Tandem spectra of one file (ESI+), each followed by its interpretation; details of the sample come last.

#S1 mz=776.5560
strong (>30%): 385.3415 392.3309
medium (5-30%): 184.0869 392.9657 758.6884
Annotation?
Composition C45H79NO7P+; not identified further. Likely class: Glycerophospholipids. A better scan would help confirm this. (p = 0.97). Retention 3483 s.
Peaks:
- 392.3309 C28H42N+

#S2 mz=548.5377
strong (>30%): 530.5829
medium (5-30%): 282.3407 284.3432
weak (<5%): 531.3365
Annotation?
Composition C36H70NO2+; not identified further. A better scan would help confirm this. Much of the strong signal is not assigned to this ion. Retention 3510 s.

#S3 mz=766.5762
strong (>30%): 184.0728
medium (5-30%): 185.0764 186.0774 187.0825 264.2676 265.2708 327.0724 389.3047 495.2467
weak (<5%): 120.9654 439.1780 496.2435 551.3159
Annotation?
Tentative composition C44H81NO7P+. (p = 0.51). Retention 3507 s.
Peaks:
- 389.3047 C25H41O3+
- 264.2676 C18H34N+
- 184.0728 C5H15NO4P+

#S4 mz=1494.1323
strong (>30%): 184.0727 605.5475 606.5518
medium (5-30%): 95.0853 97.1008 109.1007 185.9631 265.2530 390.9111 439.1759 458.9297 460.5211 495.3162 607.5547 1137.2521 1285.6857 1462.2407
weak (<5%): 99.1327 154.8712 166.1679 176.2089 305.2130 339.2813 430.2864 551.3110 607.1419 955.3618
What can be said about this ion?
Low-mass fragments fit 109.1007 C8H13+, 97.1008 C7H13+, 95.0853 C7H11+. Retention 3520 s.

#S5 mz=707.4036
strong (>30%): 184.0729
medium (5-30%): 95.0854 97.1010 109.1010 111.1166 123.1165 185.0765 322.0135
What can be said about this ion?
Low-mass fragments fit 123.1165 C9H15+, 111.1166 C8H15+, 109.1010 C8H13+, 97.1010 C7H13+, 95.0854 C7H11+. Retention 3484 s.

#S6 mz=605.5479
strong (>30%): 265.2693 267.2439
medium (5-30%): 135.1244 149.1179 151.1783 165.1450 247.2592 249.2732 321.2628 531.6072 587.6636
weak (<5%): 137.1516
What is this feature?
Tentative composition C39H73O4+. A better scan would help confirm this. Much of the strong signal is not assigned to this ion. Retention 3512 s.

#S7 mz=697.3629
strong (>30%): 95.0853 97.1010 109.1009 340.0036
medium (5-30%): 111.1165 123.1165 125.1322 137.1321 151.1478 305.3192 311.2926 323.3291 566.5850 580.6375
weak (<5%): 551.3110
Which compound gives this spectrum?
Low-mass fragments fit 151.1478 C11H19+, 137.1321 C10H17+, 125.1322 C9H17+, 123.1165 C9H15+, 111.1165 C8H15+, 109.1009 C8H13+, 97.1010 C7H13+, 95.0853 C7H11+. Retention 3526 s.

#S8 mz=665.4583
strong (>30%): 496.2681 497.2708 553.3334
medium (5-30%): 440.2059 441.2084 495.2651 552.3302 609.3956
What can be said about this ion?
Composition C42H64O4P+; not identified further. What was isolated is the M+2 isotope of that ion. Retention 3490 s.

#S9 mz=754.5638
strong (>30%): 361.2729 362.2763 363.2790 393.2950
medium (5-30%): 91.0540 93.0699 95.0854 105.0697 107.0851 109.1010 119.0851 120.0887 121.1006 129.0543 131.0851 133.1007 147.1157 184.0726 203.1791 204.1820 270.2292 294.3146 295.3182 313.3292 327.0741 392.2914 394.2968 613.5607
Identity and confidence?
Low-mass fragments fit 147.1157 C11H15+, 133.1007 C10H13+, 131.0851 C10H11+, 129.0543 C6H9O3+, 121.1006 C9H13+, 119.0851 C9H11+, 109.1010 C8H13+, 107.0851 C8H11+, 105.0697 C8H9+, 95.0854 C7H11+, 93.0699 C7H9+, 91.0540 C7H7+. Commonly read as 91.0540 (benzyl or tropylium), though other structures fit. Retention 3506 s.

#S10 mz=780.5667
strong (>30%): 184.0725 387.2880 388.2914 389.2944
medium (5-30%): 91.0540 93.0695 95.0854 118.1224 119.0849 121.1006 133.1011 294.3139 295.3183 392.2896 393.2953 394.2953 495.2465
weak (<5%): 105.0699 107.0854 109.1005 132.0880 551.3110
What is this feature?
Low-mass fragments fit 133.1011 C10H13+, 121.1006 C9H13+, 119.0849 C9H11+, 118.1224 C6H16NO+, 95.0854 C7H11+, 93.0695 C7H9+, 91.0540 C7H7+. Retention 3496 s.

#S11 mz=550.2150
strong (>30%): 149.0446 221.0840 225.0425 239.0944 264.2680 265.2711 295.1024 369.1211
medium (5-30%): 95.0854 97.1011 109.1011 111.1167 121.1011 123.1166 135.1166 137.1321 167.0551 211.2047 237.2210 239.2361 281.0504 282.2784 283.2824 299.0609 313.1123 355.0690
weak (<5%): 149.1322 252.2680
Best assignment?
Low-mass fragments fit 137.1321 C10H17+, 135.1166 C10H15+, 123.1166 C9H15+, 121.1011 C9H13+, 111.1167 C8H15+, 109.1011 C8H13+, 97.1011 C7H13+, 95.0854 C7H11+. Retention 3498 s.

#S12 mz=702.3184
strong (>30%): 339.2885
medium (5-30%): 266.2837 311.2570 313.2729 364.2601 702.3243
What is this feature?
Formula candidates: C29H52NO18+, score 0.10; C47H44NO5+, score 0.09. Retention 3542 s.

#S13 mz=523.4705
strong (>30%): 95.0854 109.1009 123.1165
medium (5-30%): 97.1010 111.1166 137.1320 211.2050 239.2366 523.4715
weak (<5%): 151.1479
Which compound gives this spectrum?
Tentative composition C33H63O4+. Retention 3481 s.
Peaks:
- 523.4715 C33H63O4+ (precursor)
- 239.2366 C16H31O+
- 211.2050 C14H27O+
- 151.1479 C11H19+
- 137.1320 C10H17+
- 123.1165 C9H15+
- 111.1166 C8H15+
- 109.1009 C8H13+
- 97.1010 C7H13+
- 95.0854 C7H11+

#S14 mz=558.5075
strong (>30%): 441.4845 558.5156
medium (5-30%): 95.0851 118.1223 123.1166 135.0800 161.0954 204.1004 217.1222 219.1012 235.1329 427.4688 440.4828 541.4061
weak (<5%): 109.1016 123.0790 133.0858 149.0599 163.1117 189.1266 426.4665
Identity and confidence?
Tentative composition C33H68NO5+. A better scan would help confirm this. Retention 3480 s.

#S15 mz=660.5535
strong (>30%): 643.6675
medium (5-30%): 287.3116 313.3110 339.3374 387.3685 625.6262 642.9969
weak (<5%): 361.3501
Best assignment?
Likely inorganic or metal-containing ion. (p = 0.80). Retention 3534 s.

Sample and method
Organism: Homo sapiens
Acquired on: LTQ Orbitrap Velos
Preparation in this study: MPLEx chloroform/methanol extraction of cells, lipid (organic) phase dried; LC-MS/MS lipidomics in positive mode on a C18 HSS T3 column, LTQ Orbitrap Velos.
Sample metadata: treatment: mock infection (control); method: lipidomics LC-MS/MS, HSST3 column, positive mode; material: primary lung fibroblasts; time: 24 h
Study: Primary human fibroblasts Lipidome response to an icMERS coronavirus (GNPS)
